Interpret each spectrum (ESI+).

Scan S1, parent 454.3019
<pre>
75.0444; 6 "C3H7O2+"
87.0806; 2
95.0493; 1
97.0650; 19 "C6H9O+"
99.0805; 2
101.0599; 1
110.0715; 3
113.0599; 6 "C6H9O2+"
115.0756; 100 "C6H11O2+"
131.0705; 6 "C6H11O3+"
133.0862; 2
156.0771; 2
171.1019; 4
173.1176; 5 "C9H17O3+"
189.1125; 2
190.0865; 3
229.1439; 3
265.1189; 11
</pre>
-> Tentative composition C21H44NO9+. Retention time: 359 s.

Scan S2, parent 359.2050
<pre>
81.0701; 8 "C6H9+"
93.0701; 7 "C7H9+"
95.0857; 9 "C7H11+"
107.0857; 11 "C8H11+"
121.0650; 25 "C8H9O+"
121.1013; 9 "C9H13+"
133.1014; 15
135.0807; 9 "C9H11O+"
147.0806; 24 "C10H11O+"
161.0964; 8 "C11H13O+"
171.0807; 11 "C12H11O+"
173.0963; 23 "C12H13O+"
267.1747; 19
291.1956; 11
295.2057; 10
323.1987; 7
341.2122; 9
359.2039; 100 "C16H32NaO7+ precursor"
</pre>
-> Tentative composition C16H32NaO7+. This ion alone may not settle the call. Retention time: 449 s.

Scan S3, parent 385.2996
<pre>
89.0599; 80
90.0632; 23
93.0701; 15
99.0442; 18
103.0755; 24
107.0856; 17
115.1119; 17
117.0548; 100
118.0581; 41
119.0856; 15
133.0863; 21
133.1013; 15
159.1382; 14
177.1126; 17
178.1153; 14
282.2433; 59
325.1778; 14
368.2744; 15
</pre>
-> The ion is C18H42NO7+. Likely class: Organooxygen compounds. What was isolated is the M+1 isotope of that ion. Retention time: 442 s.

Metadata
Source given for the study: environmental samples
Mass spectrometer: Q Exactive
Preparation in this study: Water and aerosol filter extracts cleaned up by PPL solid-phase extraction, analysed by non-targeted LC-MS/MS on a Q Exactive.
This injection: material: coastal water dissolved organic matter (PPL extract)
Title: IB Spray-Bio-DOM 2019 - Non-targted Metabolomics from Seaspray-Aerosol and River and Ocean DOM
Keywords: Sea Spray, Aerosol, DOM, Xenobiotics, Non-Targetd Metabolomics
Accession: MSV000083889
